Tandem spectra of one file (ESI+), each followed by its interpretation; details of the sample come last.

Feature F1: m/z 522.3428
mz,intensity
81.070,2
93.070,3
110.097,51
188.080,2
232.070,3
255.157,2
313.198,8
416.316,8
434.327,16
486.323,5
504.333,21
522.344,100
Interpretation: C29H48NO7+; most likely C29H47NO7 as [M+H]+. No structure assigned. This scan alone may not settle the call. Confidence 0.77. RT = 418 s.
Fragment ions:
- 81.070 C6H9+
- 93.070 C7H9+
- 110.097 C7H12N+
- 416.316 C26H42NO3+
- 434.327 C26H44NO4+
- 486.323 C29H44NO5+
- 504.333 C29H46NO6+
- 522.344 C29H48NO7+ (precursor)

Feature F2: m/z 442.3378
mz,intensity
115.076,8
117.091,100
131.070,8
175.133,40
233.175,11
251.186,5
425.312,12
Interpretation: Likely PPG (7), CC(O)COC(C)COC(C)COC(C)COC(C)COC(C)COC(C)CO (C21H44O8, [M+NH4]+). Likely class: Organooxygen compounds. Confidence 0.76. RT = 420 s.
Structure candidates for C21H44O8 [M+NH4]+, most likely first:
- PPG (7), CC(O)COC(C)COC(C)COC(C)COC(C)COC(C)COC(C)CO (0.76)
- CC(O)COCC(C)OCC(C)OCC(C)OCC(C)OCC(C)OCC(C)O (0.04)
- other (0.20)
Fragment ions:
- 115.076 C6H11O2+
- 117.091 C6H13O2+
- 131.070 C6H11O3+
- 175.133 C9H19O3+
- 233.175 C12H25O4+
- 251.186 C12H27O5+
- 425.312 C21H45O8+

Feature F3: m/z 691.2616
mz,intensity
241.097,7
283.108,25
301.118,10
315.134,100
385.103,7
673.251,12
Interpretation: Tentative composition C35H39N4O11+. Confidence 0.67. RT = 415 s.
Fragment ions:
- 241.097 C14H13N2O2+
- 283.108 C16H15N2O3+
- 301.118 C16H17N2O4+
- 315.134 C17H19N2O4+
- 385.103 C19H17N2O7+
- 673.251 C35H37N4O10+

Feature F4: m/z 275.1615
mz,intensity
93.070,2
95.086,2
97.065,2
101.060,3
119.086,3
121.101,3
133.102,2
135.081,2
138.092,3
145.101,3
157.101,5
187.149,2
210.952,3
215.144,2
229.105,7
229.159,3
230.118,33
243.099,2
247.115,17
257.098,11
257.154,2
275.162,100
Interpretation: Tentative composition C15H24NaO3+. This scan alone may not settle the call. RT = 411 s

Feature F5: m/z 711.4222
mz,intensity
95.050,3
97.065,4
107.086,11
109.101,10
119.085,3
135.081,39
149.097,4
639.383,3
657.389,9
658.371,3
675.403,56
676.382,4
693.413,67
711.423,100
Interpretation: Tentative composition C40H59N2O9+. Confidence 0.58. RT = 411 s.
Fragment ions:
- 95.050 C6H7O+
- 97.065 C6H9O+
- 107.086 C8H11+
- 109.101 C8H13+
- 119.085 C9H11+
- 135.081 C9H11O+
- 149.097 C10H13O+
- 639.383 C40H51N2O5+
- 657.389 C40H53N2O6+
- 675.403 C40H55N2O7+
- 676.382 C40H54NO8+
- 693.413 C40H57N2O8+
- 711.423 C40H59N2O9+ (precursor)

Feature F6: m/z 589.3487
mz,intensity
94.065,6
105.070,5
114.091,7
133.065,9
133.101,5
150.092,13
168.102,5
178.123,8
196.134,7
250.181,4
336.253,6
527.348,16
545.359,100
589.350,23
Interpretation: Tentative composition C32H49N2O8+. Confidence 0.79. RT = 412 s.
Fragment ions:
- 94.065 C6H8N+
- 105.070 C8H9+
- 114.091 C6H12NO+
- 133.065 C9H9O+
- 133.101 C10H13+
- 150.092 C9H12NO+
- 168.102 C9H14NO2+
- 178.123 C11H16NO+
- 196.134 C11H18NO2+
- 250.181 C15H24NO2+
- 336.253 C20H34NO3+
- 527.348 C31H47N2O5+
- 545.359 C31H49N2O6+
- 589.350 C32H49N2O8+ (precursor)

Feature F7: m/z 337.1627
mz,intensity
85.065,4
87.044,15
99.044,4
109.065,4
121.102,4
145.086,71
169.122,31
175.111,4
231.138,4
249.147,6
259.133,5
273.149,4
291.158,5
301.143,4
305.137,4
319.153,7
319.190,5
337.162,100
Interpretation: C16H26NaO6+; most likely C16H26O6 as [M+Na]+. No structure assigned. Confidence 0.78. RT = 411 s.
Fragment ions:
- 85.065 C5H9O+
- 87.044 C4H7O2+
- 99.044 C5H7O2+
- 109.065 C7H9O+
- 121.102 C9H13+
- 145.086 C7H13O3+
- 169.122 C10H17O2+
- 175.111 C12H15O+
- 231.138 C15H19O2+
- 249.147 C13H22NaO3+
- 259.133 C16H19O3+
- 291.158 C15H24NaO4+
- 305.137 C15H22NaO5+
- 319.153 C16H24NaO5+
- 337.162 C16H26NaO6+ (precursor)

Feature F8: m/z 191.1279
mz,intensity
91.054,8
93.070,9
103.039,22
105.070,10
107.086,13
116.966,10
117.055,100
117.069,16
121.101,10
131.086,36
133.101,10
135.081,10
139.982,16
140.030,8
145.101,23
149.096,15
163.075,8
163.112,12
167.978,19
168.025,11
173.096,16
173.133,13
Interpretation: C9H19O4+; most likely C9H18O4 as [M+H]+. No structure assigned. RT = 418 s

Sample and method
Organism: Pseudo-nitzschia delicatissima
MS platform: Q-Exactive
Preparation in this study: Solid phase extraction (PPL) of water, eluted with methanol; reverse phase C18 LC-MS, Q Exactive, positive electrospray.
Extract: filtered (DOM)
Material: culture dissolved organic matter
Project: Pseudonitzschia Metabolomes
MassIVE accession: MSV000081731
